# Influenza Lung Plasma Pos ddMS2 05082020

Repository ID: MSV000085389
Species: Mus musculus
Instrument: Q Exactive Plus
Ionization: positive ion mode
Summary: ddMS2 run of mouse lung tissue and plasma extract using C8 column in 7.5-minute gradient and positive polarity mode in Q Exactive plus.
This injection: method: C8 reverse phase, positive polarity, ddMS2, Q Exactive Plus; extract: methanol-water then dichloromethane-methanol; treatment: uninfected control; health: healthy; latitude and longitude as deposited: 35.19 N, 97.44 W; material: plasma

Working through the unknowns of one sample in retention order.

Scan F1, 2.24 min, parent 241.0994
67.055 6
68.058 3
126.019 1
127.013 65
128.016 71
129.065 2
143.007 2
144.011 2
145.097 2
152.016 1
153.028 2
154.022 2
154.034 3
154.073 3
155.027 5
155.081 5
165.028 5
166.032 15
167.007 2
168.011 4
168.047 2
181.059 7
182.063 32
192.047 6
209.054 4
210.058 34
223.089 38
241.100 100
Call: Reads as iron adduct ion (FeC10H21N2O+).

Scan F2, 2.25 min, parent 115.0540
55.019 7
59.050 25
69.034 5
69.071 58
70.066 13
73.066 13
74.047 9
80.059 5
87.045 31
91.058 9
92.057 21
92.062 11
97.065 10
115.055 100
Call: Not annotated.

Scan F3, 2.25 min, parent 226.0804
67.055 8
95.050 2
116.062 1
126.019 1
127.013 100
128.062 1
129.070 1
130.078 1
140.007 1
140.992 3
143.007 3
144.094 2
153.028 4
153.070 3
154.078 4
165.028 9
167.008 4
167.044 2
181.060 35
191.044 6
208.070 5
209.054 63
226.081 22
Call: Tentative composition C12H15ClNO+. The selected precursor is its M+2 isotope peak.

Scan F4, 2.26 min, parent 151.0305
56.966 1
67.055 2
70.925 1
79.055 1
81.034 2
81.071 2
82.014 1
86.993 1
89.060 1
91.055 2 C7H7+ loss of C2HCl
93.070 1
95.050 1
95.086 2
98.976 1
100.025 2
105.004 1
105.071 3
107.086 1
109.065 1
115.055 33 C9H7+ loss of HCl
116.063 55 C9H8+•
119.018 1
123.081 2
128.019 3
133.065 4
143.061 3
149.015 1
151.031 100 precursor
Call: Composition C9H8Cl+; not identified further. This scan alone may not settle the call.

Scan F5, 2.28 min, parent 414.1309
67.055 7 C5H7+
74.061 5 C3H8NO+
83.037 3
84.045 3
97.029 7 C5H5O2+
101.048 12
102.056 4
110.061 2
125.016 100 C7H6Cl+
126.055 2
128.071 3
141.010 2
151.031 2
154.078 3
157.037 2
163.031 7 C10H8Cl+
165.010 4
172.061 22 C7H10NO4+
179.063 25 C11H12Cl+
188.056 3
189.047 4 C12H10Cl+
189.064 7
190.071 17 C7H12NO5+
207.058 14 C12H12ClO+
208.082 15 C7H14NO6+
220.089 2
396.121 24 C19H23ClNO6+ loss of H2O
414.132 68 precursor
Call: Ion C19H25ClNO7+, likely [M+H]+ of C19H24ClNO7; structure open.

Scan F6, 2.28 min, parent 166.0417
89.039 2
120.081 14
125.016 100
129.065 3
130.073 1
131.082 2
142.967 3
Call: Tentative formulas, best first: C9H9ClN+ (score 0.82, explains 53%). Top candidate: [M+H]+ of C9H8ClN.

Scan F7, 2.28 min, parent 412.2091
57.034 1
58.066 1
60.082 14 C3H10N+
67.055 8 C5H7+
71.074 5
81.070 1
86.097 47 C5H12N+
98.985 2
104.108 96 C5H14NO+
109.102 6 C8H13+
125.000 25 C2H6O4P+
173.117 1
184.074 100 C5H15NO4P+
229.144 3
394.199 6 C17H33NO7P+ loss of H2O
412.210 49 precursor
Call: A weak lead: LPC 9:1;O, C17H34NO8P, [M+H]+.

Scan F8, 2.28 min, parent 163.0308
80.946 7
98.956 2
103.055 3 C8H7+ loss of C2HCl
116.967 11
117.070 1
121.957 1
127.054 3 C10H7+ loss of HCl
128.062 65 C10H8+•
139.982 22
140.030 3
145.065 12
146.060 2
155.061 7
163.031 100 precursor
Call: Ion C10H8Cl+, likely [M+H]+ of C10H7Cl; structure open. This scan alone may not settle the call.
Structure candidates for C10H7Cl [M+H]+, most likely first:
  1-Chloronaphthalene, Clc1cccc2ccccc12, p=0.30
  2-Chloronaphthalene, Clc1ccc2ccccc2c1, p=0.09
  not listed, p=0.61

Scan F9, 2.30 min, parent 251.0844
55.019 20 C3H3O+
60.045 1
70.030 1
72.045 1
88.040 6 C3H6NO2+
94.066 7 C6H8N+
99.008 1
104.017 11 C3H6NOS+
120.045 2
120.081 1
121.065 2 C8H9O+
130.050 2
132.045 1
133.052 3
136.076 2
138.092 7 C8H12NO+
146.060 16 C9H8NO+
147.068 1
148.076 13 C9H10NO+
150.055 1
158.045 4
163.087 6 C9H11N2O+ loss of C3H4OS
174.055 7 C10H8NO2+ loss of C2H7NS
180.048 14 C9H10NOS+ loss of C3H5NO
192.066 3
197.075 53 C9H13N2OS+ loss of C3H2O
233.093 1
251.085 100 precursor
Call: Tentative composition C12H15N2O2S+. Another ion of the same compound would help confirm this.

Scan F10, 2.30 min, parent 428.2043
58.066 8 C3H8N+
60.082 12 C3H10N+
70.066 12 C4H8N+
72.081 25 C4H10N+
84.081 21 C5H10N+
86.097 74 C5H12N+
104.108 84 C5H14NO+
117.072 5
125.000 18 C2H6O4P+
125.016 11
129.103 11
136.062 8 C4H10NO4+
172.060 11
184.074 100 C5H15NO4P+
190.072 7 C7H12NO5+
193.042 7
208.082 13 C7H14NO6+
301.314 5
340.786 5
345.978 6
375.727 5
380.889 6
395.289 5
410.100 11
428.201 40 precursor
Call: Likely the lipid LPC 9:1;O2 (C17H34NO9P, [M+H]+).

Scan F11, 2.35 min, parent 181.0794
57.936 1
59.991 6 CH2NS+
67.055 4
79.055 4
93.070 2
95.086 1
103.055 4 C8H7+ loss of CH6N2S
105.070 28 C8H9+ loss of CH4N2S
107.073 16 C7H9N+•
107.085 2
111.969 3
116.972 9
118.066 2
121.101 3
122.097 71 C8H12N+ loss of CHNS
123.081 5
127.013 48
130.065 6 C9H8N+ loss of H5NS
131.073 7
135.081 2
135.117 1
137.042 5 C8H9S+ loss of CH4N2
139.989 3
144.094 1
148.076 2
157.993 6
164.053 100 C9H10NS+ loss of NH3
181.080 92 precursor
Call: Ion C9H13N2S+, likely [M+H]+ of C9H12N2S; structure open.
Structure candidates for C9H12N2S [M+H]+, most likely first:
  (2,6-dimethylphenyl)thiourea, Cc1cccc(C)c1NC(N)=S, p=0.45
  not listed, p=0.55

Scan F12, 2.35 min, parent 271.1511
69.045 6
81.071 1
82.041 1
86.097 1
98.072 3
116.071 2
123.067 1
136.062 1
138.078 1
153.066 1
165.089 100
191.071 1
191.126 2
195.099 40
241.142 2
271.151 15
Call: Tentative formulas, best first: C10H19N6O3+ (score 0.41, explains 100%). Small ions: 69.045 C3H5N2+.

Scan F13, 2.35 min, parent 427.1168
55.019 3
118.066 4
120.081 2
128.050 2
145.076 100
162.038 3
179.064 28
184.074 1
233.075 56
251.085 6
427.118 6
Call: Tentative formulas, best first: C18H23N2O8S+ (score 0.45, explains 100%). Small ions: 145.076 C9H9N2+.

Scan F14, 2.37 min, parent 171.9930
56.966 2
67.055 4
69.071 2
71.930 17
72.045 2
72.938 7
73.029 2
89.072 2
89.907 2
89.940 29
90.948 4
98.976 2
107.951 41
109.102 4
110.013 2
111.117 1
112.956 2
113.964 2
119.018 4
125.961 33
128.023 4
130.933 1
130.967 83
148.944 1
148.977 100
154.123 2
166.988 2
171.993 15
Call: Reads as inorganic or metal-containing ion.

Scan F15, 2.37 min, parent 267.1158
56.966 2
84.081 3
87.045 14 C4H7O2+
103.055 5 C8H7+
105.070 3 C8H9+
107.050 3 C7H7O+
118.066 3
120.081 13 C8H10N+
122.097 10 C8H12N+
130.065 12 C9H8N+
132.069 13 C8H8N2+•
134.097 34 C9H12N+
147.092 83 C9H11N2+
148.076 4 C9H10NO+
161.108 5 C10H13N2+
162.092 11 C10H12NO+
164.053 11 C9H10NS+
174.901 4
181.080 32 C9H13N2S+ loss of C4H6O2
192.912 9
197.129 5 C10H17N2O2+ loss of C3H2S
202.896 4
210.922 6
220.906 19
238.918 2
239.139 9
243.922 3
267.116 100 precursor
Call: Ion C13H19N2O2S+, likely [M+H]+ of C13H18N2O2S; structure open. Class: Benzene and substituted derivatives.
Structure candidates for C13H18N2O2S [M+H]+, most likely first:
  COCCC(=O)SC(N)=Nc1c(C)cccc1C, p=0.08
  COC(=O)CCSC(N)=Nc1c(C)cccc1C (in silico), p=0.04
  not listed, p=0.88

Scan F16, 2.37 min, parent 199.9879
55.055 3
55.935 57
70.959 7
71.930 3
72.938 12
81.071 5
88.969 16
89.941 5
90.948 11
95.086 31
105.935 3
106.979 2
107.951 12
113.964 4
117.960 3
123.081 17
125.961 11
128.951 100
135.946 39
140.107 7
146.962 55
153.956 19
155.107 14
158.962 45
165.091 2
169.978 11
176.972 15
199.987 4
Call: Reads as inorganic or metal-containing ion.

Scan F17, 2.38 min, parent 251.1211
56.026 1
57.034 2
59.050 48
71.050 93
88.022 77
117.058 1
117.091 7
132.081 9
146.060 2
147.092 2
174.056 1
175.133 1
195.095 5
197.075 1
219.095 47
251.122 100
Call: Tentative formulas, best first: C13H19N2OS+ (score 0.89, explains 90%). Top candidate: [M+H]+ of C13H18N2OS. Under C13H19N2OS+: fragment formulas: 219.095 C12H15N2S+, 195.095 C10H15N2S+, 132.081 C9H10N+, 88.022 C3H6NS+, 71.050 C4H7O+, 59.050 C3H7O+. Precursor loses CH4O to 219.095.

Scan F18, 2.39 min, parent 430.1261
58.030 5 C2H4NO+
59.037 6
74.061 25 C3H8NO+
89.060 7 C4H9O2+
97.029 11 C5H5O2+
110.061 4 C6H8NO+
115.055 10 C9H7+
116.062 10 C9H8+•
117.070 9 C9H9+
125.016 77 C7H6Cl+
133.086 4 C6H13O3+
138.995 9 C7H4ClO+
141.070 5 C11H9+
142.078 16 C11H10+•
151.031 73 C9H8Cl+
152.026 27 C8H7ClN+
154.051 6 C7H8NO3+
172.061 31 C7H10NO4+
177.047 23 C11H10Cl+
180.058 4 C10H11ClN+
190.071 22 C7H12NO5+
195.058 44 C11H12ClO+
196.053 5 C10H11ClNO+
208.082 41 C7H14NO6+
236.084 11 C13H15ClNO+
254.094 47 C13H17ClNO2+
412.116 10 C19H23ClNO7+ loss of H2O
430.127 100 precursor
Call: Ion C19H25ClNO8+, likely [M+H]+ of C19H24ClNO8; structure open.
Structure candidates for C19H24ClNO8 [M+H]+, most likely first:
  CN(C1OC(C(=O)O)C(O)C(O)C1O)C1(c2ccccc2Cl)CCCC(O)C1=O (in silico), p=0.13
  not listed, p=0.87

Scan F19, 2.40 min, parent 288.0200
65.039 11 C5H5+
66.043 6
68.050 16 C4H6N+
69.054 9
70.915 2
79.019 3
80.050 2
81.054 2
92.050 28 C6H6N+
93.053 30
95.086 2
96.045 2
99.081 2
108.045 69 C6H6NO+
109.048 68
110.061 11 C6H8NO+
111.064 10
123.081 3
132.014 8
133.019 4
140.107 3
156.012 81 C6H6NO2S+
157.015 100
158.007 11
159.011 11 C4H5N3O2S+•
176.090 2
186.113 23
288.021 71 precursor
Call: Composition C10H11ClN3O3S+; not identified further.
